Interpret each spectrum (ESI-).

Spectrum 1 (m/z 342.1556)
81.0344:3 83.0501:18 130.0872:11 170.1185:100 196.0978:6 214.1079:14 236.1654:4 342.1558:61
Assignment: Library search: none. Tentative formulas, best first: C16H24NO7- (score 0.90, explains 85%). Top candidate: [M-H]- of C16H25NO7. Assuming C16H24NO7-: assigned ions: 236.1654 C14H22NO2-, 214.1079 C10H16NO4-, 196.0978 C10H14NO3-, 170.1185 C9H16NO2-, 130.0872 C6H12NO2-, 83.0501 C5H7O-. Energy setting: 27.5.

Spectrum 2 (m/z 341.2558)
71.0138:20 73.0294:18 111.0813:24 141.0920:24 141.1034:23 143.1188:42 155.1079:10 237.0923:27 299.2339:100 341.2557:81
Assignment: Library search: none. Tentative formulas, best first: C17H33N4O3- (score 0.44, explains 79%). Low-mass fragments fit 143.1188 C7H15N2O-, 141.1034 C7H13N2O-, 141.0920 C8H13O2-, 111.0813 C7H11O-, 73.0294 C3H5O2-, 71.0138 C3H3O2-. Energy setting: 27.5.

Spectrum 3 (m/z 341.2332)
84.0216:21 97.0656:6[C6H9O-] 99.0450:5[C5H7O2-] 127.0762:5[C7H11O2-] 171.1028:26[C9H15O3-] 183.1390:24[C11H19O2-] 193.1233:5[C12H17O2-] 211.1343:18[C12H19O3-] 225.1488:3 341.2332:100[precursor]
Assignment: Tentatively the lipid FA 18:2;O3 methyl ester (C19H34O5, [M-H]-). Energy setting: 27.5.

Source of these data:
Study organism: Selaginella moellendorffii
Instrument: Q Exactive
Data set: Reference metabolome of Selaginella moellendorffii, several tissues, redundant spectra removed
